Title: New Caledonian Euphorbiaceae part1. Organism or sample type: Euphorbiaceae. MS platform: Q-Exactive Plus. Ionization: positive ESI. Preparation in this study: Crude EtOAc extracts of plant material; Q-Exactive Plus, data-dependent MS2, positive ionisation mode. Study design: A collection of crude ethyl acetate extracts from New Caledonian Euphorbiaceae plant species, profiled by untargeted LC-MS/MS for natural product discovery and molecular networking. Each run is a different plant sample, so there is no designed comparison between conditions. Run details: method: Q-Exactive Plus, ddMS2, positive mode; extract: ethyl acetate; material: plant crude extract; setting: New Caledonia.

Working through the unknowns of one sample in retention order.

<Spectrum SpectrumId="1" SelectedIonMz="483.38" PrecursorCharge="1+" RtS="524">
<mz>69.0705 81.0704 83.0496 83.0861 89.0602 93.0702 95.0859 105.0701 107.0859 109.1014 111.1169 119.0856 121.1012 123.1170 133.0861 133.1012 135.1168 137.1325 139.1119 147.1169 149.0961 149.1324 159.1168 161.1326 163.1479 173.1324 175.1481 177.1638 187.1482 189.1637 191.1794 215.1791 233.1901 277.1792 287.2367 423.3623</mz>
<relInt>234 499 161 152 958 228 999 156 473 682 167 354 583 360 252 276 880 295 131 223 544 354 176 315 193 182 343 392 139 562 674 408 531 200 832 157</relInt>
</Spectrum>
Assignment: By mass alone: 173.1324 C13H17+, 163.1479 C12H19+, 161.1326 C12H17+, 159.1168 C12H15+, 149.1324 C11H17+, 149.0961 C10H13O+, 147.1169 C11H15+, 139.1119 C9H15O+, 137.1325 C10H17+, 123.1170 C9H15+, 119.0856 C9H11+, 111.1169 C8H15+, 109.1014 C8H13+, 107.0859 C8H11+, 105.0701 C8H9+, 95.0859 C7H11+, 93.0702 C7H9+, 89.0602 C4H9O2+, 83.0861 C6H11+, 83.0496 C5H7O+, 81.0704 C6H9+, 69.0705 C5H9+. Commonly read as 89.0602 (polyethylene glycol unit), though other structures fit. Formula: undetermined. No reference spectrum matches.

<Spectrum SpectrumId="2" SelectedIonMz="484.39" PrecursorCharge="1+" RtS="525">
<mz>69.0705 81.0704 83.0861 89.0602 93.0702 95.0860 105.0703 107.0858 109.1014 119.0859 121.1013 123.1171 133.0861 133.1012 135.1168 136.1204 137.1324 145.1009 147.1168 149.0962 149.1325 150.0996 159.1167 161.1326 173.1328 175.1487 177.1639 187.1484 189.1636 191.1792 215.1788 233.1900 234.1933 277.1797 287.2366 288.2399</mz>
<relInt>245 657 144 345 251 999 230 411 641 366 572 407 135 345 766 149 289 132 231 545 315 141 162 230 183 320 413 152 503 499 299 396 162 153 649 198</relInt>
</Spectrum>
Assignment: By mass alone: 173.1328 C13H17+, 161.1326 C12H17+, 159.1167 C12H15+, 149.1325 C11H17+, 149.0962 C10H13O+, 147.1168 C11H15+, 145.1009 C11H13+, 137.1324 C10H17+, 123.1171 C9H15+, 119.0859 C9H11+, 109.1014 C8H13+, 107.0858 C8H11+, 105.0703 C8H9+, 95.0860 C7H11+, 93.0702 C7H9+, 89.0602 C4H9O2+, 83.0861 C6H11+, 81.0704 C6H9+. Commonly read as 89.0602 (polyethylene glycol unit), though other structures fit. Formula: undetermined. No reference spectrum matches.

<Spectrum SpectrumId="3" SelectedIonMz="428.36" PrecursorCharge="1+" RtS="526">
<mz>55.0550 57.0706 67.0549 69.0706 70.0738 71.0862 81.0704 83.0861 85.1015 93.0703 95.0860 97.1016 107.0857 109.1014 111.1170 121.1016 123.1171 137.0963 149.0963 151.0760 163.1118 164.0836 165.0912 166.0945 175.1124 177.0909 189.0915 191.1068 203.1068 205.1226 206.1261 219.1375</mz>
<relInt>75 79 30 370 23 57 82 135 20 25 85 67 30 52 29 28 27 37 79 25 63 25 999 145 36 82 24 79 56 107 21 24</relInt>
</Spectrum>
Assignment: Best ion formula, uncertain: C29H47O2+. The selected precursor is its M+1 isotope peak. Estimated probability 0.52.

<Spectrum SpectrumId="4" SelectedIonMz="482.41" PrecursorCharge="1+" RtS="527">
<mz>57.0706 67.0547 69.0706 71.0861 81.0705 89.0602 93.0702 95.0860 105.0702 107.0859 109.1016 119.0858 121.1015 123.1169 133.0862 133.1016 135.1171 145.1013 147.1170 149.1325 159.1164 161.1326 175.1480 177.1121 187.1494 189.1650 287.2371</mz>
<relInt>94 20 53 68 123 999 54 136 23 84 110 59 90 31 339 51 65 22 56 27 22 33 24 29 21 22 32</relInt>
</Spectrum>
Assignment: By mass alone: 147.1170 C11H15+, 119.0858 C9H11+, 109.1016 C8H13+, 107.0859 C8H11+, 95.0860 C7H11+, 93.0702 C7H9+, 89.0602 C4H9O2+, 71.0861 C5H11+. Commonly read as 89.0602 (polyethylene glycol unit), though other structures fit. Formula: undetermined. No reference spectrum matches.

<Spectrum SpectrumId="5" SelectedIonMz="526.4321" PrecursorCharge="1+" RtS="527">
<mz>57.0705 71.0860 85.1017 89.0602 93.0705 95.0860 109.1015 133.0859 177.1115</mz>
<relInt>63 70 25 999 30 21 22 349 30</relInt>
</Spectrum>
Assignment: By mass alone: 89.0602 C4H9O2+, 71.0860 C5H11+, 57.0705 C4H9+. Commonly read as 89.0602 (polyethylene glycol unit), though other structures fit. Formula: undetermined. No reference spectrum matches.

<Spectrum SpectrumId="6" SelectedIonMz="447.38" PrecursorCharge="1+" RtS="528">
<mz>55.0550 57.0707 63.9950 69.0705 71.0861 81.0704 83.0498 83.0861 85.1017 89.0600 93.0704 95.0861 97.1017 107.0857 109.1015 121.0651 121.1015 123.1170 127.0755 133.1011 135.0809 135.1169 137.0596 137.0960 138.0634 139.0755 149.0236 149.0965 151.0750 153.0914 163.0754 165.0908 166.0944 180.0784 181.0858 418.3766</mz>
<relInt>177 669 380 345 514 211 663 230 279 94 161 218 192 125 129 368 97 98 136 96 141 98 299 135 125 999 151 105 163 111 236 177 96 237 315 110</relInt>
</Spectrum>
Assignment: By mass alone: 153.0914 C9H13O2+, 149.0965 C10H13O+, 139.0755 C8H11O2+, 137.0960 C9H13O+, 135.0809 C9H11O+, 127.0755 C7H11O2+, 123.1170 C9H15+, 121.0651 C8H9O+, 109.1015 C8H13+, 107.0857 C8H11+, 97.1017 C7H13+, 95.0861 C7H11+, 93.0704 C7H9+, 89.0600 C4H9O2+, 85.1017 C6H13+, 83.0861 C6H11+, 83.0498 C5H7O+, 81.0704 C6H9+, 71.0861 C5H11+, 69.0705 C5H9+. Formula: undetermined. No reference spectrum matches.

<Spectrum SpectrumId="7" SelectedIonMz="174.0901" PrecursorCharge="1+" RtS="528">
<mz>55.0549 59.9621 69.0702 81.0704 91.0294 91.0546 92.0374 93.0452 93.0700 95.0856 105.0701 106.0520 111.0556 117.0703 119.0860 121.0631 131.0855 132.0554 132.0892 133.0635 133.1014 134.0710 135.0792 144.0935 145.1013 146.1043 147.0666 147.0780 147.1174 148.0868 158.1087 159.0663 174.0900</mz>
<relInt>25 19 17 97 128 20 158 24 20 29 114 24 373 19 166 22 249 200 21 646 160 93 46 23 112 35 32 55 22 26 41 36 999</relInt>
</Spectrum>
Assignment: By mass alone: 159.0663 C8H7N4+, 134.0710 C7H8N3+, 132.0554 C7H6N3+, 131.0855 C10H11+, 119.0860 C9H11+, 105.0701 C8H9+, 81.0704 C6H9+. Formula: undetermined. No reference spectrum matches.

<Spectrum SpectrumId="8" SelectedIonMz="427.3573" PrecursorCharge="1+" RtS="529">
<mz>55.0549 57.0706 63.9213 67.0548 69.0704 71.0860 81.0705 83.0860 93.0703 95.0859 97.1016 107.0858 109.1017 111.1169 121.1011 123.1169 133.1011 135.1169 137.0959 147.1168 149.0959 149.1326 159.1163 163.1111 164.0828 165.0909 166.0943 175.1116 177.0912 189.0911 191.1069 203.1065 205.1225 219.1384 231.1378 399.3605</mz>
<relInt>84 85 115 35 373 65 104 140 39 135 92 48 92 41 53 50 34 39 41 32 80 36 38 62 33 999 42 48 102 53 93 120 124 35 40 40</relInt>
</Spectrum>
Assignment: By mass alone: 149.0959 C10H13O+, 123.1169 C9H15+, 109.1017 C8H13+, 97.1016 C7H13+, 95.0859 C7H11+, 83.0860 C6H11+, 81.0705 C6H9+, 71.0860 C5H11+, 69.0704 C5H9+. Formula: undetermined. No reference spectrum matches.

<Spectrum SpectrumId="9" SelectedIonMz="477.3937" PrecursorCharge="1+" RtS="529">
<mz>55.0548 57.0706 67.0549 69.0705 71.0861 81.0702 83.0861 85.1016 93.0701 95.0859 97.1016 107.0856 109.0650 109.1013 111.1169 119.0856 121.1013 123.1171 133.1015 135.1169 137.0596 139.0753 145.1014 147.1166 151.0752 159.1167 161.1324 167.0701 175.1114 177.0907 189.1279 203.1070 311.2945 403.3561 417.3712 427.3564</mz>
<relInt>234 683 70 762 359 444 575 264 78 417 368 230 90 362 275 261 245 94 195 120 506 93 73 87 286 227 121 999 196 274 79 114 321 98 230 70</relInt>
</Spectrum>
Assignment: By mass alone: 161.1324 C12H17+, 159.1167 C12H15+, 147.1166 C11H15+, 145.1014 C11H13+, 123.1171 C9H15+, 119.0856 C9H11+, 111.1169 C8H15+, 109.1013 C8H13+, 109.0650 C7H9O+, 107.0856 C8H11+, 97.1016 C7H13+, 95.0859 C7H11+, 93.0701 C7H9+, 85.1016 C6H13+, 83.0861 C6H11+, 81.0702 C6H9+, 71.0861 C5H11+, 69.0705 C5H9+, 55.0548 C4H7+. Formula: undetermined. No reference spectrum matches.

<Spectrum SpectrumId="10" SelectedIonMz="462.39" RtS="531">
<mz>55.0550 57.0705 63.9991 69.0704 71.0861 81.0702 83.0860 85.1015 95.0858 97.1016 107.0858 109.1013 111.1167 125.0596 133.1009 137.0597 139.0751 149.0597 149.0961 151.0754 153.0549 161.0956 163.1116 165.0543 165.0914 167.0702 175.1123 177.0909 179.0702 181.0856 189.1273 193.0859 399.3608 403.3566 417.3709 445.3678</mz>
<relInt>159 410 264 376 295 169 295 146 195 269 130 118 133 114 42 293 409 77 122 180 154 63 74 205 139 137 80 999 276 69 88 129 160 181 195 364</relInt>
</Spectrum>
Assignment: By mass alone: 165.0914 C10H13O2+, 163.1116 C11H15O+, 153.0549 C8H9O3+, 149.0961 C10H13O+, 125.0596 C7H9O2+, 111.1167 C8H15+, 109.1013 C8H13+, 107.0858 C8H11+, 97.1016 C7H13+, 95.0858 C7H11+, 85.1015 C6H13+, 83.0860 C6H11+, 81.0702 C6H9+, 71.0861 C5H11+, 69.0704 C5H9+. Formula: undetermined. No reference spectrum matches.

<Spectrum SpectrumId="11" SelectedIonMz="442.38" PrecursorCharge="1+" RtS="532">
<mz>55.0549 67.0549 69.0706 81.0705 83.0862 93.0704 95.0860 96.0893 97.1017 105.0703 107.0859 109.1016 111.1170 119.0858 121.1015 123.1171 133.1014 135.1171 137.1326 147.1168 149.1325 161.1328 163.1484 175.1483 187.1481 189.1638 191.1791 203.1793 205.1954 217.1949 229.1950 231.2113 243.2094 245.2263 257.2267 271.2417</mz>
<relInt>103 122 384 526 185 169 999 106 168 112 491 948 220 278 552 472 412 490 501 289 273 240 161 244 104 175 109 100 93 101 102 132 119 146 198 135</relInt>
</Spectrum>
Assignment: By mass alone: 163.1484 C12H19+, 161.1328 C12H17+, 149.1325 C11H17+, 147.1168 C11H15+, 137.1326 C10H17+, 123.1171 C9H15+, 119.0858 C9H11+, 111.1170 C8H15+, 109.1016 C8H13+, 107.0859 C8H11+, 105.0703 C8H9+, 97.1017 C7H13+, 95.0860 C7H11+, 93.0704 C7H9+, 81.0705 C6H9+. Formula: undetermined. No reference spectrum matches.

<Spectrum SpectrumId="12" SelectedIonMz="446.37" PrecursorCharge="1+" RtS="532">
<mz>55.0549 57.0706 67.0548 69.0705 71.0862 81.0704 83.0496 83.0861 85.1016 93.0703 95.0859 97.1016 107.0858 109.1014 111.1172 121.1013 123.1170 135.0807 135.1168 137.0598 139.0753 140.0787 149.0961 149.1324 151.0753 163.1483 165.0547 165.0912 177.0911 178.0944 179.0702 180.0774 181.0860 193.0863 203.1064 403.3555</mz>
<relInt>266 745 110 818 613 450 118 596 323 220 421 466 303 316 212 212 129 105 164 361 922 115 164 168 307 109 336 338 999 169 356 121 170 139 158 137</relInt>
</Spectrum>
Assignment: By mass alone: 165.0912 C10H13O2+, 163.1483 C12H19+, 149.1324 C11H17+, 149.0961 C10H13O+, 135.0807 C9H11O+, 123.1170 C9H15+, 111.1172 C8H15+, 109.1014 C8H13+, 107.0858 C8H11+, 97.1016 C7H13+, 95.0859 C7H11+, 93.0703 C7H9+, 85.1016 C6H13+, 83.0861 C6H11+, 83.0496 C5H7O+, 81.0704 C6H9+, 69.0705 C5H9+, 67.0548 C5H7+. Formula: undetermined. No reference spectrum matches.

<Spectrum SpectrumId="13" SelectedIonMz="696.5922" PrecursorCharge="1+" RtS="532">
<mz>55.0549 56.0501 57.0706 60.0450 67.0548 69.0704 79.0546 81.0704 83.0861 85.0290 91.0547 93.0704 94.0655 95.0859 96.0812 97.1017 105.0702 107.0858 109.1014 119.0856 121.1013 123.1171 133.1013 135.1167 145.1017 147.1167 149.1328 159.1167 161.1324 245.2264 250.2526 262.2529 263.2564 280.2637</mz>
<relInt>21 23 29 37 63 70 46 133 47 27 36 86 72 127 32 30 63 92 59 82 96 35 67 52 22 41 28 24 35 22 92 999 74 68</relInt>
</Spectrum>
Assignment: By mass alone: 119.0856 C9H11+, 109.1014 C8H13+, 107.0858 C8H11+, 105.0702 C8H9+, 95.0859 C7H11+, 94.0655 C6H8N+, 93.0704 C7H9+, 81.0704 C6H9+, 69.0704 C5H9+, 67.0548 C5H7+. Formula: undetermined. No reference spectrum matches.

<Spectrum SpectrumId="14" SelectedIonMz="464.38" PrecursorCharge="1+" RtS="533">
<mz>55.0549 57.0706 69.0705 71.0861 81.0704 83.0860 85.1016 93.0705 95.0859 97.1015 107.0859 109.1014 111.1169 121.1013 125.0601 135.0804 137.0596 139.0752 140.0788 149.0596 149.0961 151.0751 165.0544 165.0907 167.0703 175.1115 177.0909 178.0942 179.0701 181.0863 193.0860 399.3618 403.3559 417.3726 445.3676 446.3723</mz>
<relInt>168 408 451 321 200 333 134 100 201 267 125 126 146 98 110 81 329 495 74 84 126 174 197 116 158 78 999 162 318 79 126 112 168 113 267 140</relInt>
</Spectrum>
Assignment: Ion formula C29H51O4+; adduct and structure open. The selected precursor is its M+1 isotope peak. Estimated probability 0.92.

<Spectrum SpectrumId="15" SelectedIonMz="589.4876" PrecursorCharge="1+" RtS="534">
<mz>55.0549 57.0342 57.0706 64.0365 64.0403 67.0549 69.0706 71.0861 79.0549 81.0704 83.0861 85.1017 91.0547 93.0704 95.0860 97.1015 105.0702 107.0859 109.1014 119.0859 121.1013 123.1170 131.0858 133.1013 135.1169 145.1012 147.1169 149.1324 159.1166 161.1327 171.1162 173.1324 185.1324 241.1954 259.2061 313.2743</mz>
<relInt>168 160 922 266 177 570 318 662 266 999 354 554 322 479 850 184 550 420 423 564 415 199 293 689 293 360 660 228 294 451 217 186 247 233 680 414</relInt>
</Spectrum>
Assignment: By mass alone: 173.1324 C13H17+, 161.1327 C12H17+, 159.1166 C12H15+, 149.1324 C11H17+, 147.1169 C11H15+, 145.1012 C11H13+, 131.0858 C10H11+, 123.1170 C9H15+, 119.0859 C9H11+, 109.1014 C8H13+, 107.0859 C8H11+, 105.0702 C8H9+, 97.1015 C7H13+, 95.0860 C7H11+, 93.0704 C7H9+, 91.0547 C7H7+, 85.1017 C6H13+, 83.0861 C6H11+, 81.0704 C6H9+, 79.0549 C6H7+, 71.0861 C5H11+. Commonly read as 91.0547 (benzyl or tropylium), though other structures fit. Formula: undetermined. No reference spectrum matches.

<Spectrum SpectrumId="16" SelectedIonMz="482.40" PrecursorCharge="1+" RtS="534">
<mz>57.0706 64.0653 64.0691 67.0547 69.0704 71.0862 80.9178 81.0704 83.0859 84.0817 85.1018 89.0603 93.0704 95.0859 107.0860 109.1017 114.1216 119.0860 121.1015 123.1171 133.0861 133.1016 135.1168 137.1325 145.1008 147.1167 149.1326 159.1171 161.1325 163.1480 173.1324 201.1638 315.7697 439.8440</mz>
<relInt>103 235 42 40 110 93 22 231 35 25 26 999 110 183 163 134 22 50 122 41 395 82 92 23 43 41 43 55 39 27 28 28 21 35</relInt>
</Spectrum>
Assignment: By mass alone: 159.1171 C12H15+, 109.1017 C8H13+, 107.0860 C8H11+, 95.0859 C7H11+, 93.0704 C7H9+, 89.0603 C4H9O2+, 81.0704 C6H9+, 69.0704 C5H9+. Commonly read as 89.0603 (polyethylene glycol unit), though other structures fit. Formula: undetermined. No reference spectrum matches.
